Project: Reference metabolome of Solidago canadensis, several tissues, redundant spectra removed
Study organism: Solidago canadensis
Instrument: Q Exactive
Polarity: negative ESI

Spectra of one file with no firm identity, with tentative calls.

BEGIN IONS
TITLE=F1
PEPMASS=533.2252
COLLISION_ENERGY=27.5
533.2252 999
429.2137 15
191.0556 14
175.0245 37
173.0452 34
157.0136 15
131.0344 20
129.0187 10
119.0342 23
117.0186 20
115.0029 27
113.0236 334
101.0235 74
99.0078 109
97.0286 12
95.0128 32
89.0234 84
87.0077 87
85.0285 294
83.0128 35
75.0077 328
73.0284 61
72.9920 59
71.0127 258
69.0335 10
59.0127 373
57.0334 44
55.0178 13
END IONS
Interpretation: Tentative formulas, best first: C25H33N4O9- 0.10.

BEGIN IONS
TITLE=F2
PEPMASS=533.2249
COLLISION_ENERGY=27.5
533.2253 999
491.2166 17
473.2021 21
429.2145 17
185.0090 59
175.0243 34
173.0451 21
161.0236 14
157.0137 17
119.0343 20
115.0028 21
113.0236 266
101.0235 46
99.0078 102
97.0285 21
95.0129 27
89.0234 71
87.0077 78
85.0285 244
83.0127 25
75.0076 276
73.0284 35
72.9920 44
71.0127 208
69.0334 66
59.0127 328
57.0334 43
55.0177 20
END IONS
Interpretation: Tentative formulas, best first: C25H33N4O9- 0.19.

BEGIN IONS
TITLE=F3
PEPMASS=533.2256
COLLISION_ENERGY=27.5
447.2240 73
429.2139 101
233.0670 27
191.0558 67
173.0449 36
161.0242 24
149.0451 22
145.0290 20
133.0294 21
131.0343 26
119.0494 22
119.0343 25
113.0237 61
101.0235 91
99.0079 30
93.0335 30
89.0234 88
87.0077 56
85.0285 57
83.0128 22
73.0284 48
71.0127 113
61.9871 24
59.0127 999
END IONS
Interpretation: Tentative formulas, best first: C25H33N4O9- 0.11.

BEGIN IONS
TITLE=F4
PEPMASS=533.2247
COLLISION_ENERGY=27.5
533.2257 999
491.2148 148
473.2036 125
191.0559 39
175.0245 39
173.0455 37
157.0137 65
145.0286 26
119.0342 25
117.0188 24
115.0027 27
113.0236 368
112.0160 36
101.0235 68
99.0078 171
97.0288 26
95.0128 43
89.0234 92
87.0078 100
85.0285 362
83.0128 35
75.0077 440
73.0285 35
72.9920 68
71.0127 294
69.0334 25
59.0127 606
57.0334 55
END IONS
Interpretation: Neutral losses: C2H2O to 491.2148, C2H4O2 to 473.2036.

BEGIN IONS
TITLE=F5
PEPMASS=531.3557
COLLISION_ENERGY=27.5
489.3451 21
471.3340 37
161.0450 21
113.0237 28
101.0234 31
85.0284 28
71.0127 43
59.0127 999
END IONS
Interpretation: Tentative formulas, best first: C29H47N4O5- 0.14.

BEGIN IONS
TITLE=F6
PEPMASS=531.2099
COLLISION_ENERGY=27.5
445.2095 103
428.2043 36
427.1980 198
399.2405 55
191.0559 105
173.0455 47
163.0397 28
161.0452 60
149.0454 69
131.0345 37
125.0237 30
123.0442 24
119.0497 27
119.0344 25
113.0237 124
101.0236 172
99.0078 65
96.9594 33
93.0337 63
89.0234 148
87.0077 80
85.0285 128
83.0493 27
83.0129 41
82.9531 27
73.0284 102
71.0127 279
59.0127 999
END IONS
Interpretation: Tentative formulas, best first: C25H31N4O9- 0.12. Neutral losses: C3H2O3 to 445.2095.

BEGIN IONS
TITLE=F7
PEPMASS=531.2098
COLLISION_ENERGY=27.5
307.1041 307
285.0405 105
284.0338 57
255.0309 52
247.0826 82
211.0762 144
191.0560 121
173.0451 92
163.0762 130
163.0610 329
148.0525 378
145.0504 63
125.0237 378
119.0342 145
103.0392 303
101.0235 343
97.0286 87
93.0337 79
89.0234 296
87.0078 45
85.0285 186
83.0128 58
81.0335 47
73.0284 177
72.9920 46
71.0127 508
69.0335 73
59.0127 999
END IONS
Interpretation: Tentative formulas, best first: C25H31N4O9- 0.12.

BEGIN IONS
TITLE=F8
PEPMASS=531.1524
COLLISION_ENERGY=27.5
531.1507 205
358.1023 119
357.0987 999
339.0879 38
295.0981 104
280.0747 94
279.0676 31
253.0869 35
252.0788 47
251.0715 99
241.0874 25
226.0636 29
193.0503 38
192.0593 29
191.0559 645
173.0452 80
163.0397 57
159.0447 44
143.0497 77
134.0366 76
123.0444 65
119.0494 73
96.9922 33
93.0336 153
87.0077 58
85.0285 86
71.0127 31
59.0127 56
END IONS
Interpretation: Tentative formulas, best first: C27H23N4O8- 0.11.

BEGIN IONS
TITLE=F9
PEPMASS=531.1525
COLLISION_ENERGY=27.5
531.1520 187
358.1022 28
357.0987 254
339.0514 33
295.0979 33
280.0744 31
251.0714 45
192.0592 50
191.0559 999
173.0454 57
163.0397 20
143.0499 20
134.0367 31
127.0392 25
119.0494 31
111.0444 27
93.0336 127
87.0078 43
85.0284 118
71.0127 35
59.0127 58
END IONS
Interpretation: Tentative formulas, best first: C27H23N4O8- 0.13.

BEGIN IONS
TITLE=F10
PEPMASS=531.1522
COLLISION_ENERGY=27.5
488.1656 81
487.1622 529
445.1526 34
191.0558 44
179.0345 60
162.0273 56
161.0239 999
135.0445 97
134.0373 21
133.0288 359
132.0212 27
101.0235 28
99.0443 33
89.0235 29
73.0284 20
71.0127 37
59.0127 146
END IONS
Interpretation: Tentative formulas, best first: C27H23N4O8- 0.13. Neutral losses: CO2 to 487.1622.

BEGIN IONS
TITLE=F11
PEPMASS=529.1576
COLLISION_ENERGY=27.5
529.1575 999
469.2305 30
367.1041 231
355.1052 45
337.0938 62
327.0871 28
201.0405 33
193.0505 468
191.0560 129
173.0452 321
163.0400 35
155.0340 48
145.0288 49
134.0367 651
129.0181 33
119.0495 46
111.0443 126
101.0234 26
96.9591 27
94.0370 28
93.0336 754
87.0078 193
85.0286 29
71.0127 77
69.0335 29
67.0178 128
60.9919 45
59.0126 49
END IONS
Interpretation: Tentative formulas, best first: C24H25N4O10- 0.16.

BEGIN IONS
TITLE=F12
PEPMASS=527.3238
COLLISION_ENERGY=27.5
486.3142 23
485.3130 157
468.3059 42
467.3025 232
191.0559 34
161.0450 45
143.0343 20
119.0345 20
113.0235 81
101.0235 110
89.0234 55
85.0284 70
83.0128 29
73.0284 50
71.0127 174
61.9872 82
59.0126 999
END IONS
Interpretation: Tentative formulas, best first: C29H43N4O5- 0.12. Neutral losses: C2H2O to 485.3130, C2H4O2 to 467.3025.

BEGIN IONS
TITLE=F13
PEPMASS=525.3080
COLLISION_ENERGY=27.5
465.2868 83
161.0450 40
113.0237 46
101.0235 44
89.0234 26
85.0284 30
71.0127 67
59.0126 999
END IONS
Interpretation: Tentative formulas, best first: C29H41N4O5- 0.16.

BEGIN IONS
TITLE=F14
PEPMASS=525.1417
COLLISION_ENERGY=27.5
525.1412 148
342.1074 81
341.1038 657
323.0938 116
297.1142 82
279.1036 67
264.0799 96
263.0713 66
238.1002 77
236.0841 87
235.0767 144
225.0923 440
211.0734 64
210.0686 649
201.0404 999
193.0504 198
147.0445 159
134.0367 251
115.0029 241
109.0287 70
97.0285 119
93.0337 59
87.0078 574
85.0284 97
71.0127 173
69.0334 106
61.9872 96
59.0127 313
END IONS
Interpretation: Tentative formulas, best first: C28H21N4O7- 0.15.

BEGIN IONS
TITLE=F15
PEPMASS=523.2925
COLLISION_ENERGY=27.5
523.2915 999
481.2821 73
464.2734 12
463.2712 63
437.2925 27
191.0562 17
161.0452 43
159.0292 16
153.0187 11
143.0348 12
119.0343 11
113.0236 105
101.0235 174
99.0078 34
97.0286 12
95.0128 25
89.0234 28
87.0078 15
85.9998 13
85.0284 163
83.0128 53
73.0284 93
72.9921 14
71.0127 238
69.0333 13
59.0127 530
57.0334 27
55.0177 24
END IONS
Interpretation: Tentative formulas, best first: C29H39N4O5- 0.15. Neutral losses: C2H2O to 481.2821, C2H4O2 to 463.2712.
